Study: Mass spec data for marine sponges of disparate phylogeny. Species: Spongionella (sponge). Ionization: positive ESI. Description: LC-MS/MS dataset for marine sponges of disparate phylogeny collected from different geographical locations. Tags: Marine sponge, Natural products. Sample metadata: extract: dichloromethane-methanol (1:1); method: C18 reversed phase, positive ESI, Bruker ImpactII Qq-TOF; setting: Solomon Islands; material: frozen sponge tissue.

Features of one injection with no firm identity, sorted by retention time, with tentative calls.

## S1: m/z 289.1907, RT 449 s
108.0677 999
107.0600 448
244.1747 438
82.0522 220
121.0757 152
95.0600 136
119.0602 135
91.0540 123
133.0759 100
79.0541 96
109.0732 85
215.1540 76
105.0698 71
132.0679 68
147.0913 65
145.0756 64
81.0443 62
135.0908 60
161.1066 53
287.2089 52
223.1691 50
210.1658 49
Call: C17H25N2O2+; most likely C17H24N2O2 as [M+H]+. No structure assigned. Confidence 0.77.
Peak formulas, by exact mass: m/z 223.1691 C14H23O2+ loss of C3H2N2; m/z 119.0602 C7H7N2+ loss of C10H18O2; m/z 107.0600 C6H7N2+ loss of C11H18O2; m/z 105.0698 C8H9+ loss of C9H16N2O2; m/z 95.0600 C5H7N2+ loss of C12H18O2; m/z 91.0540 C7H7+ loss of C10H18N2O2; m/z 81.0443 C4H5N2+; m/z 79.0541 C6H7+

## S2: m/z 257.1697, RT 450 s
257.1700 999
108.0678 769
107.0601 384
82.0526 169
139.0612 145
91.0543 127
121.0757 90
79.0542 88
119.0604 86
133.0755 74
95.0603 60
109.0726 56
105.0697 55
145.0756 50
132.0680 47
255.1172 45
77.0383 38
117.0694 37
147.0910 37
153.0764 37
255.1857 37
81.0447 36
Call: Small ions: 95.0603 C5H7N2+, 79.0542 C6H7+.

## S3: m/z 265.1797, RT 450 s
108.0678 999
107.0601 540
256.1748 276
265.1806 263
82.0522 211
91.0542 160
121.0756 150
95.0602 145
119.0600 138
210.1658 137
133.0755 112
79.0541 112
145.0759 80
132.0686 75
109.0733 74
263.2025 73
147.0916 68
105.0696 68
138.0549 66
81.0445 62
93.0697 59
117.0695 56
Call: Small ions: 117.0695 C9H9+, 105.0696 C8H9+, 93.0697 C7H9+, 91.0542 C7H7+, 79.0541 C6H7+. Possible markers: 91.0542 (benzyl or tropylium).

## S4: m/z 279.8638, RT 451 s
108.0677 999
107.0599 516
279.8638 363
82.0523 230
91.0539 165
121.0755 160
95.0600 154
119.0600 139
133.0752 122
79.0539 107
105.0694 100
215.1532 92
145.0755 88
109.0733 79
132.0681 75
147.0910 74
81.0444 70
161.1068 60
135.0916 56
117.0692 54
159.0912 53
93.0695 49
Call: Small ions: 79.0539 C6H7+.

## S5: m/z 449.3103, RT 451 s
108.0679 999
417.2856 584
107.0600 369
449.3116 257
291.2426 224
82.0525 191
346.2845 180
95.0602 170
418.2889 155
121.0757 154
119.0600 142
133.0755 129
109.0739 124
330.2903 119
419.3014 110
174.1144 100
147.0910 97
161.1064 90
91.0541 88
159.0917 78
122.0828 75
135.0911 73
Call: Losses from the precursor: CH2O to 419.3014, CH4O to 417.2856. Small ions: 119.0600 C7H7N2+, 107.0600 C6H7N2+, 95.0602 C5H7N2+, 91.0541 C7H7+.

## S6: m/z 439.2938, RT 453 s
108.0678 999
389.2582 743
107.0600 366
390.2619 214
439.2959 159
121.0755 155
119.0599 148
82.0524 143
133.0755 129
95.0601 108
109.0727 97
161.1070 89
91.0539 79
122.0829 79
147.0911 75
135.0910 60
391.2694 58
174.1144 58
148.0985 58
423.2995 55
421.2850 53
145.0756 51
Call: Tentative composition C27H39N2O3+. Confidence 0.63.
Peak formulas, by exact mass: m/z 439.2959 precursor; m/z 421.2850 C27H37N2O2+ loss of H2O; m/z 389.2582 C26H33N2O+ loss of CH6O2; m/z 119.0599 C7H7N2+; m/z 107.0600 C6H7N2+; m/z 95.0601 C5H7N2+; m/z 91.0539 C7H7+

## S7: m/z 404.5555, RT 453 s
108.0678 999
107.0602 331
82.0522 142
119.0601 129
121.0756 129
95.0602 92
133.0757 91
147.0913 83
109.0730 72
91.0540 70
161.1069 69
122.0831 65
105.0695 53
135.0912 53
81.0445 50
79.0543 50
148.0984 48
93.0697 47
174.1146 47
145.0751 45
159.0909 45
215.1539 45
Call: Small ions: 105.0695 C8H9+, 95.0602 C5H7N2+, 91.0540 C7H7+, 81.0445 C4H5N2+, 79.0543 C6H7+.

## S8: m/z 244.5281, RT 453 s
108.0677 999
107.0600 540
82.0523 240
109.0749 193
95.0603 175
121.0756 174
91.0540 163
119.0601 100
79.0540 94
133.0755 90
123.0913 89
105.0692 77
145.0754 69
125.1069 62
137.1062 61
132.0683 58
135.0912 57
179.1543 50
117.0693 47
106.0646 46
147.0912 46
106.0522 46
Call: No confident match or formula.

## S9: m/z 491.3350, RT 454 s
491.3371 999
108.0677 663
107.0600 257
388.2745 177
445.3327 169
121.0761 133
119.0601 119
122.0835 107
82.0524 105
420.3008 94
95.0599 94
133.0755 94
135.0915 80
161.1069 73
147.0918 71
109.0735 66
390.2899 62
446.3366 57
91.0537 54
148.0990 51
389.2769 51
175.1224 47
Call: Small ions: 119.0601 C7H7N2+, 107.0600 C6H7N2+, 95.0599 C5H7N2+.

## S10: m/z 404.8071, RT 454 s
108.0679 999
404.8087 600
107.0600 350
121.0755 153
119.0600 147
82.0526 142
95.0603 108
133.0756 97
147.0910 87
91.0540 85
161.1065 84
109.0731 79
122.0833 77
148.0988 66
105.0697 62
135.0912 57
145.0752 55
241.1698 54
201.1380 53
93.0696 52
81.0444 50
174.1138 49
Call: Small ions: 119.0600 C7H7N2+, 107.0600 C6H7N2+, 105.0697 C8H9+, 95.0603 C5H7N2+, 93.0696 C7H9+, 91.0540 C7H7+, 81.0444 C4H5N2+.

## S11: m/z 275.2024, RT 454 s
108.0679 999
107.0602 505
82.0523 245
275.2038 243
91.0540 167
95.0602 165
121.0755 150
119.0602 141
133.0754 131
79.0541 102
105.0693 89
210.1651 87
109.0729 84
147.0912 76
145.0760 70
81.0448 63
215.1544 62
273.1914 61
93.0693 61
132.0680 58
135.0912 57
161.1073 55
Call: Small ions: 91.0540 C7H7+, 79.0541 C6H7+. Possible markers: 91.0540 (benzyl or tropylium).

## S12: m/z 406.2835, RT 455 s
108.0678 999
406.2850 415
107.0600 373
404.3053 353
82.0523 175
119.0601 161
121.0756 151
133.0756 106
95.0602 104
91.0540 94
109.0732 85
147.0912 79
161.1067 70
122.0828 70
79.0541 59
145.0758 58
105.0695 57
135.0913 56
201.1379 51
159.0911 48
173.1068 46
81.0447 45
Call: Small ions: 119.0601 C7H7N2+, 107.0600 C6H7N2+, 105.0695 C8H9+, 95.0602 C5H7N2+, 91.0540 C7H7+, 79.0541 C6H7+.

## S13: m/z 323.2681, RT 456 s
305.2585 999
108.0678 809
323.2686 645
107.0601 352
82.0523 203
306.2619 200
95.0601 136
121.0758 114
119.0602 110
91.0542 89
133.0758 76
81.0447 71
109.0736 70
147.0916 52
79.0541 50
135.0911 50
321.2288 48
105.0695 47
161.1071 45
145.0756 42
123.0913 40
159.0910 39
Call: Tentative composition C19H35N2O2+. Confidence 0.52.
Peak formulas, by exact mass: m/z 323.2686 precursor; m/z 305.2585 C19H33N2O+ loss of H2O; m/z 123.0913 C7H11N2+; m/z 119.0602 C7H7N2+; m/z 107.0601 C6H7N2+; m/z 105.0695 C8H9+; m/z 95.0601 C5H7N2+; m/z 91.0542 C7H7+; m/z 81.0447 C4H5N2+; m/z 79.0541 C6H7+

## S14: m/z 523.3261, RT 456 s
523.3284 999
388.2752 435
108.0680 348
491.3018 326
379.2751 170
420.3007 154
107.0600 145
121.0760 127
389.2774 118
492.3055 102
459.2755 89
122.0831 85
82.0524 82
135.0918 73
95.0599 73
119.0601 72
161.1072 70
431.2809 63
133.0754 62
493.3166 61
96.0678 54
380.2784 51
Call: Losses from the precursor: CH2O to 493.3166, CH4O to 491.3018. Small ions: 119.0601 C7H7N2+, 107.0600 C6H7N2+, 95.0599 C5H7N2+.

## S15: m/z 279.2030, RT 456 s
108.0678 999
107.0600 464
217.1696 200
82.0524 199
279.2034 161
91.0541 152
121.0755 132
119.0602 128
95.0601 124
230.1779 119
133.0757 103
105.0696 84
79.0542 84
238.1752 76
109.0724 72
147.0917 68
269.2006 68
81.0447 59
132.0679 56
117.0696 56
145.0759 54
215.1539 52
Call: Small ions: 79.0542 C6H7+.

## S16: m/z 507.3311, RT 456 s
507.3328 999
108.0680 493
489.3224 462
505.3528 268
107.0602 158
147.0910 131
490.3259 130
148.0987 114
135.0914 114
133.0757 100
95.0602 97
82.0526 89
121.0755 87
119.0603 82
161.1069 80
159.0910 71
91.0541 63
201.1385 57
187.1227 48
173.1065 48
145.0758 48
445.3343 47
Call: Losses from the precursor: H2O to 489.3224. Small ions: 95.0602 C5H7N2+, 91.0541 C7H7+.

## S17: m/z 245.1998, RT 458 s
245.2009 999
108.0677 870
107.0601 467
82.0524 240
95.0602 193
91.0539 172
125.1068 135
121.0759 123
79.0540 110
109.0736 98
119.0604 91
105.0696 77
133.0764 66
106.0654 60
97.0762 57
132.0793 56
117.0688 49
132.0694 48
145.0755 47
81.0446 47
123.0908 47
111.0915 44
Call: Small ions: 125.1068 C7H13N2+, 111.0915 C6H11N2+, 107.0601 C6H7N2+, 106.0654 C7H8N+, 105.0696 C8H9+, 97.0762 C5H9N2+, 95.0602 C5H7N2+, 91.0539 C7H7+, 81.0446 C4H5N2+, 79.0540 C6H7+. Possible markers: 91.0539 (benzyl or tropylium). Ranked ion formulas (unconfirmed): C16H25N2+ 0.45.

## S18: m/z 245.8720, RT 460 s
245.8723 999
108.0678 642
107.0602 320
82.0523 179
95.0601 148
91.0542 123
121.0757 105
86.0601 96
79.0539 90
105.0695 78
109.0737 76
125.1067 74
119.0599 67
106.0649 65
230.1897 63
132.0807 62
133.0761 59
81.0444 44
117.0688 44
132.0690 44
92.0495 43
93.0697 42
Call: No confident match or formula.

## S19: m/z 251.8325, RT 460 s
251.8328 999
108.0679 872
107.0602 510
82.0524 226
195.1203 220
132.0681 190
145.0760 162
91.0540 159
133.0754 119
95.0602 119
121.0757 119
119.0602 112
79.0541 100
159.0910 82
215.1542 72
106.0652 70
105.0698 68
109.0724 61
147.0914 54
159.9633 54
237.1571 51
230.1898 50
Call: Unknown.

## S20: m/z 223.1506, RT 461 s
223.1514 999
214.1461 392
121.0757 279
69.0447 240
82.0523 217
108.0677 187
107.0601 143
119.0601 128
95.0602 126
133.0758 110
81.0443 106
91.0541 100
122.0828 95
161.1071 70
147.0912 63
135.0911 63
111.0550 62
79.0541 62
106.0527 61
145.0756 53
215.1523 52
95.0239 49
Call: Small ions: 91.0541 C7H7+, 79.0541 C6H7+. Possible markers: 91.0541 (benzyl or tropylium).

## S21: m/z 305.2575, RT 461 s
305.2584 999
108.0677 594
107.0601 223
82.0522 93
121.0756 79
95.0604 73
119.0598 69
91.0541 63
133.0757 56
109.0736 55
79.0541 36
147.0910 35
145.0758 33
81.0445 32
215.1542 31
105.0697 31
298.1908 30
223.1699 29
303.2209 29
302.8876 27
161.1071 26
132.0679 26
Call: Small ions: 105.0697 C8H9+, 95.0604 C5H7N2+, 91.0541 C7H7+, 81.0445 C4H5N2+, 79.0541 C6H7+. Ranked ion formulas (unconfirmed): C19H33N2O+ 0.14.

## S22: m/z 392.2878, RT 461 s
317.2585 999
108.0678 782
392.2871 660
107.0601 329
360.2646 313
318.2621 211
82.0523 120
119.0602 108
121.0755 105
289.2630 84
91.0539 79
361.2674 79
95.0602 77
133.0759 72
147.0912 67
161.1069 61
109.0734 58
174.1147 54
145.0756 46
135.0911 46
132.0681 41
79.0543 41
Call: Small ions: 107.0601 C6H7N2+, 95.0602 C5H7N2+, 91.0539 C7H7+.
